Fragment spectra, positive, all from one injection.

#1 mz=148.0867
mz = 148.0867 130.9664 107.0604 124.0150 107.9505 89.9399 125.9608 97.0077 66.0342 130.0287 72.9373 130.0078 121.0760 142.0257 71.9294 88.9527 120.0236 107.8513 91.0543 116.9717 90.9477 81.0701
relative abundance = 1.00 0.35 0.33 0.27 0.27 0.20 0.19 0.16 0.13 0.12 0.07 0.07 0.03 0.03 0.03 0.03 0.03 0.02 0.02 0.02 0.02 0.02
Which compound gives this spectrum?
Ion formula C8H10N3+; adduct and structure open. May be an in-source fragment. It comes off at 0.4 min.

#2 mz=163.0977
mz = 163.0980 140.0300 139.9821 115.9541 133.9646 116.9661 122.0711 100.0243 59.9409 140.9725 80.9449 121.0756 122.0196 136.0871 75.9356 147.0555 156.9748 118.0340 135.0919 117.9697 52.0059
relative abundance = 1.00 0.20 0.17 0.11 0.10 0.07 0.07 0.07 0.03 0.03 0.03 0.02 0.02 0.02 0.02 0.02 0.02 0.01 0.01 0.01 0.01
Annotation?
Tentative composition C8H11N4+. May be an in-source fragment. It comes off at 0.3 min.

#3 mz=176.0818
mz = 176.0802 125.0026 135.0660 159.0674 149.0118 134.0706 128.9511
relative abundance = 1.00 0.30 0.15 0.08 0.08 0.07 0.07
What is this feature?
Losses from the precursor: C2H2O to 134.0706. It comes off at 0.4 min.

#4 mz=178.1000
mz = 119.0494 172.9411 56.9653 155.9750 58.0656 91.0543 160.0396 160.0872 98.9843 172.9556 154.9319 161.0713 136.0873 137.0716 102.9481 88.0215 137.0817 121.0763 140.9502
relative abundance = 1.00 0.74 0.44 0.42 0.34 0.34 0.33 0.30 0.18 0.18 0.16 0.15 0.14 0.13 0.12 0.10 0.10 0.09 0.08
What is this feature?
Unknown. It comes off at 0.4 min.

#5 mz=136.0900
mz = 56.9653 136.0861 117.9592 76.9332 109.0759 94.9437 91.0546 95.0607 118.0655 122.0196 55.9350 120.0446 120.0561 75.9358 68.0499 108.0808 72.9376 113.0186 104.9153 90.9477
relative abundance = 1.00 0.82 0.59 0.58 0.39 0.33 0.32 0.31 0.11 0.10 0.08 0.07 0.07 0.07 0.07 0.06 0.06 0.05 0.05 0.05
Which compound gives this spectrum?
No annotation. It comes off at 0.3 min.

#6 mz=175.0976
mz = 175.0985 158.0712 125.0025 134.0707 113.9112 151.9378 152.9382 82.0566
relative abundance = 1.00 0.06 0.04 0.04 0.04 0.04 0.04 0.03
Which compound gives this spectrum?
Tentative composition C9H11N4+. It comes off at 0.3 min.

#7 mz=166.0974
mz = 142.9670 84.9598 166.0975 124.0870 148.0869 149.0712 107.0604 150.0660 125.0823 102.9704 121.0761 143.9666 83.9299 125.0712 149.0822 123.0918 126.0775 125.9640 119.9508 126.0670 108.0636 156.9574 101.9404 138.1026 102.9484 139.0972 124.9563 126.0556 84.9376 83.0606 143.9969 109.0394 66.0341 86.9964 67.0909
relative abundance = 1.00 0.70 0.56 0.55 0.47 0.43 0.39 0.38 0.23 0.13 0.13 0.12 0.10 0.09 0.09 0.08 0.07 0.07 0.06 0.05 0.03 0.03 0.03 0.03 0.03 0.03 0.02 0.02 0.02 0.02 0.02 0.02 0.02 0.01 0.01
assignment = - - [C8H12N3O+ precursor] [C6H10N3+ loss of C2H2O] [C8H10N3+ loss of H2O] [C8H9N2O+ loss of NH3] [C6H7N2+ loss of C2H5NO] [C7H8N3O+ loss of CH4] - - [C7H9N2+ loss of CH3NO] - - [C6H9N2O+ loss of C2H3N] - [C7H11N2+ loss of HNCO] - - - [C5H8N3O+ loss of C3H4] - - - - - - - - - - - - - - -
Best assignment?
Tentative composition C8H12N3O+. The call may need more than this one scan. It comes off at 0.3 min.

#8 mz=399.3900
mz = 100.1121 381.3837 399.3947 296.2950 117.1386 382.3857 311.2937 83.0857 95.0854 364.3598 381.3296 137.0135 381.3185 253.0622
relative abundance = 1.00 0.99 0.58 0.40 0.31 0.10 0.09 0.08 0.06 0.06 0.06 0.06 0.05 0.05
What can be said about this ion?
Not annotated. It comes off at 2.3 min.

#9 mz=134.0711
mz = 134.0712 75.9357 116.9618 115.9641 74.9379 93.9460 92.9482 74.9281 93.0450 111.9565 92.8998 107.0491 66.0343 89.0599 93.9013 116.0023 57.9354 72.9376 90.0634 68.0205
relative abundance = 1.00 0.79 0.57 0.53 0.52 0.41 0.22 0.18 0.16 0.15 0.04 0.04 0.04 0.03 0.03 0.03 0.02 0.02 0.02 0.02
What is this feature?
Ion formula C7H8N3+; adduct and structure open. Another ion of the same compound would help confirm this. Much of the strong signal is not assigned to this ion. It comes off at 0.3 min.

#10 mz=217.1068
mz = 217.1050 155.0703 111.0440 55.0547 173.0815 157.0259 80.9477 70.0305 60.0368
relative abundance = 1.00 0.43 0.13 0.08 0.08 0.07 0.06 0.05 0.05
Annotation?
Losses from the precursor: C6H10O5 to 55.0547. It comes off at 2.0 min.

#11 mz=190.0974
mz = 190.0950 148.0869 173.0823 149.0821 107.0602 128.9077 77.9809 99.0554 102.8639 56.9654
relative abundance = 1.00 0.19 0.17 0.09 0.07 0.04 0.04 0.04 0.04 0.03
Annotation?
Losses from the precursor: C2H2O to 148.0869. It comes off at 0.3 min.

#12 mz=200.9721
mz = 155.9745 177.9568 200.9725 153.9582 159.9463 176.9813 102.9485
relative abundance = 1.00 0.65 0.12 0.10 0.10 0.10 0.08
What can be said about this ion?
Reads as inorganic or metal-containing ion. It comes off at 1.1 min.

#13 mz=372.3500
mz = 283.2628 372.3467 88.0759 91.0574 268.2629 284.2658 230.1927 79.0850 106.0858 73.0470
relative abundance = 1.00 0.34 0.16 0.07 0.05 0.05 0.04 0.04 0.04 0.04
assignment = [C18H35O2+ loss of C4H11NO] [C22H46NO3+ precursor] [C4H10NO+] - [C17H34NO+] - - - - -
Annotation?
C22H46NO3+; most likely C22H45NO3 as [M+H]+. No structure assigned. It comes off at 2.4 min.
Chance of each structure: N,N-bis(2-hydroxyethyl)octadecanamide, CCCCCCCCCCCCCCCCCC(=O)N(CCO)CCO as [M+H]+: 0.07; 2-(2-hydroxyethylamino)ethyl octadecanoate, CCCCCCCCCCCCCCCCCC(=O)OCCNCCO as [M+H]+: 0.07; 2-hexadecanoyloxyethyl-(2-hydroxyethyl)-dimethylazanium, CCCCCCCCCCCCCCCC(=O)OCC[N+](C)(C)CCO as [M]+: 0.03; none of these: 0.83

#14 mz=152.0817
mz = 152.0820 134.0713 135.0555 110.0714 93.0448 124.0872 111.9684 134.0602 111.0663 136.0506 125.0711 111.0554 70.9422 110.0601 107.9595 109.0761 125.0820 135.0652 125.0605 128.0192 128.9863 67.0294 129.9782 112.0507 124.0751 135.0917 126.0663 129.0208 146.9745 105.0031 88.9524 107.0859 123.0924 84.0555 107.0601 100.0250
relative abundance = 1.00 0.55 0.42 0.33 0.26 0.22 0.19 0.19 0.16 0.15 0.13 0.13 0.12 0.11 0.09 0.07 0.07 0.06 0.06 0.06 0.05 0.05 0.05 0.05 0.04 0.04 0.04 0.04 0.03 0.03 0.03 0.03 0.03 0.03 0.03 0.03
assignment = [C7H10N3O+ precursor] [C7H8N3+ loss of H2O] [C7H7N2O+ loss of NH3] [C5H8N3+ loss of C2H2O] [C5H5N2+ loss of C2H5NO] [C6H10N3+ loss of CO] - - - [C6H6N3O+ loss of CH4] [C6H9N2O+ loss of HCN] [C5H7N2O+ loss of C2H3N] - [C6H8NO+ loss of CH2N2] - [C6H9N2+ loss of HNCO] - - - - - [C3H3N2+ loss of C4H7NO] - [C4H6N3O+ loss of C3H4] - - [C5H8N3O+ loss of C2H2] - - - - - - [C3H6N3+ loss of C4H4O] [C6H7N2+ loss of CH3NO] -
Which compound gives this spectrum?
C7H10N3O+; most likely C7H9N3O as [M+H]+. No structure assigned. It comes off at 0.3 min.
Chance of each structure for C7H9N3O [M+H]+: 4-methyl-3,5,6,7-tetrahydropyrrolo[2,3-d]pyrimidin-2-one, Cc1[nH]c(=O)nc2c1CCN2: 0.15; 1-(2-amino-4-methylpyrimidin-5-yl)ethanone, CC(=O)c1cnc(N)nc1C: 0.07; Nc1cccc(N)c1NC=O (in silico): 0.03; none of these: 0.75

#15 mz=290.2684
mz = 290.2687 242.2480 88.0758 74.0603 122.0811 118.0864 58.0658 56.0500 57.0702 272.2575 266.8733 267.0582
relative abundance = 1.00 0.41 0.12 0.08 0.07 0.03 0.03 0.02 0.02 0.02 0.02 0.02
assignment = [C16H36NO3+ precursor] [C15H32NO+ loss of CH4O2] [C4H10NO+] [C3H8NO+] [C4H12NO3+] [C5H12NO2+] [C3H8N+] [C3H6N+] [C4H9+] [C16H34NO2+ loss of H2O] - -
What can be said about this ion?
Tentatively N,N-bis(2-hydroxyethyl)dodecan-1-amine oxide, CCCCCCCCCCCC[N+]([O-])(CCO)CCO or a related isomer (C16H35NO3, [M+H]+). Class: Organonitrogen compounds. It comes off at 2.2 min.
Chance of each structure for C16H35NO3 [M+H]+: N,N-bis(2-hydroxyethyl)dodecan-1-amine oxide, CCCCCCCCCCCC[N+]([O-])(CCO)CCO: 0.30; none of these: 0.70

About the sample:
Acquired on: Q Exactive
Sample: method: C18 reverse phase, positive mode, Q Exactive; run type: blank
Data set: ONR Primary - Stool
Tags: sleep, GNPS, ONR, Stool, Metabolomics
